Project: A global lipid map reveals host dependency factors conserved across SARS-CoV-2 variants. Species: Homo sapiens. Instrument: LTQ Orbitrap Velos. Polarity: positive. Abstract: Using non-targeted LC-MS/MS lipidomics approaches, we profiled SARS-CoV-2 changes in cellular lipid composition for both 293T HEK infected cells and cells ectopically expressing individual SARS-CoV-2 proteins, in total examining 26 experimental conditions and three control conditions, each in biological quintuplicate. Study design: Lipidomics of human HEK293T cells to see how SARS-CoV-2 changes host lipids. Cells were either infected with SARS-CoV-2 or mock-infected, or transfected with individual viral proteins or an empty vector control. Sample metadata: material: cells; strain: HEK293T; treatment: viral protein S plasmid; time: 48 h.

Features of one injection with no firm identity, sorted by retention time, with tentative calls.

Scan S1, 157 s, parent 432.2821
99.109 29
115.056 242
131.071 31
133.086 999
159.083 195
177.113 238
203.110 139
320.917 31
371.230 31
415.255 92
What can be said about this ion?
[M+NH4]+ of C18H38O10, probably Nonaethylene glycol, OCCOCCOCCOCCOCCOCCOCCOCCOCCO. (p = 0.77).
Fragment ions: m/z 133.086 C6H13O3+; m/z 177.113 C8H17O4+; m/z 415.255 C18H39O10+
Ranked candidates for C18H38O10 [M+NH4]+: Nonaethylene glycol, OCCOCCOCCOCCOCCOCCOCCOCCOCCO (0.77); none of these (0.23)

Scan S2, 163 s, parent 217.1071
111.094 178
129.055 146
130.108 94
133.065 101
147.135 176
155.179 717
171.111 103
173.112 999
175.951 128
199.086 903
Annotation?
Tentative composition C10H17O5+. This scan alone may not settle the call. Some main peaks are unassigned, so the spectrum may be mixed.

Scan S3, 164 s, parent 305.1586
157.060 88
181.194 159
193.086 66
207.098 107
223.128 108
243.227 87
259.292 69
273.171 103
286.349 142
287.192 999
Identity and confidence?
Ion formula C12H26NaO7+; adduct and structure open. This ion alone may not settle the call. Some main peaks are unassigned, so the spectrum may be mixed.

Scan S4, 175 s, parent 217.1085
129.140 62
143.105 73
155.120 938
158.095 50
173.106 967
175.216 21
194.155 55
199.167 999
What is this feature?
Tentative composition C10H17O5+. This scan alone may not settle the call. Some main peaks are unassigned, so the spectrum may be mixed.

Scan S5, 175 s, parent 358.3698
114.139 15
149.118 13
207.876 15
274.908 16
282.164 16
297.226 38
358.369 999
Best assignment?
Tentative composition C22H48NO2+. This scan alone may not settle the call.

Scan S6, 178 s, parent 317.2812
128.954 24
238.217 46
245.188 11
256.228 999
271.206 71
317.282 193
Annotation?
Ion C17H37N2O3+, likely [M+H]+ of C17H36N2O3; structure open. (p = 0.84).
Fragment ions: m/z 238.217 C15H28NO+; m/z 256.228 C15H30NO2+; m/z 317.282 C17H37N2O3+ (precursor)
Ranked candidates for C17H36N2O3 [M+H]+: O=C(CCCCCCCCCCCO)NCCCNCCO (in silico) (0.08); CCCCCCCCCC(O)CC(=O)NCCCNCCO (in silico) (0.07); none of these (0.85)

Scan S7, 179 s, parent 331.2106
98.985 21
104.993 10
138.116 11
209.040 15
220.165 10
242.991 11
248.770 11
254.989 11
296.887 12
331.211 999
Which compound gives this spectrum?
Tentative composition C15H32NaO6+. This ion alone may not settle the call.

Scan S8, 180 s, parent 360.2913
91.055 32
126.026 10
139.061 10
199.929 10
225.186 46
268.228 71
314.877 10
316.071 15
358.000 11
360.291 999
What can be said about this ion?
Ion C23H38NO2+, likely [M]+ of C23H38NO2; structure open. (p = 0.70).
Fragment ions: m/z 91.055 C7H7+; m/z 225.186 C14H25O2+; m/z 268.228 C16H30NO2+; m/z 360.291 C23H38NO2+ (precursor)

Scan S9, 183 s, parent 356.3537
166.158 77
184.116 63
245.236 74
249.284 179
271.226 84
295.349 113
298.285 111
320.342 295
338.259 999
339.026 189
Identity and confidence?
Tentative composition C22H46NO2+. Some main peaks are unassigned, so the spectrum may be mixed.

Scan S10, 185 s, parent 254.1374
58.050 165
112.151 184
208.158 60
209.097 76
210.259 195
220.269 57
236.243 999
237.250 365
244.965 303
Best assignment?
Tentative composition C11H21NNaO4+. This ion alone may not settle the call. Some main peaks are unassigned, so the spectrum may be mixed.

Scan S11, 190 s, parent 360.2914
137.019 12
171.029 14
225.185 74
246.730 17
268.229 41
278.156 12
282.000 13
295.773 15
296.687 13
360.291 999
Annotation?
Tentative composition C23H38NO2+.

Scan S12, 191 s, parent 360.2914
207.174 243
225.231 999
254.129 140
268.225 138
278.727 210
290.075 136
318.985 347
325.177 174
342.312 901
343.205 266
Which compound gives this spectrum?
Tentative composition C23H38NO2+. This scan alone may not settle the call. Some main peaks are unassigned, so the spectrum may be mixed.

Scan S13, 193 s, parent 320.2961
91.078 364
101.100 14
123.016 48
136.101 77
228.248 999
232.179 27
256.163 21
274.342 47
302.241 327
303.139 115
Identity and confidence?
Tentative composition C21H38NO+. This scan alone may not settle the call. Some main peaks are unassigned, so the spectrum may be mixed.

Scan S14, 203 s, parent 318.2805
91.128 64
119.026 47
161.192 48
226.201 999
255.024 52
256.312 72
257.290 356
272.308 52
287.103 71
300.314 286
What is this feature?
Tentative composition C21H36NO+. Some main peaks are unassigned, so the spectrum may be mixed.

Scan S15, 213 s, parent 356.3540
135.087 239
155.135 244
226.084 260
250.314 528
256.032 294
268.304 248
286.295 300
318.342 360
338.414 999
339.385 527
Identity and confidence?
Tentative composition C22H46NO2+. Some main peaks are unassigned, so the spectrum may be mixed.
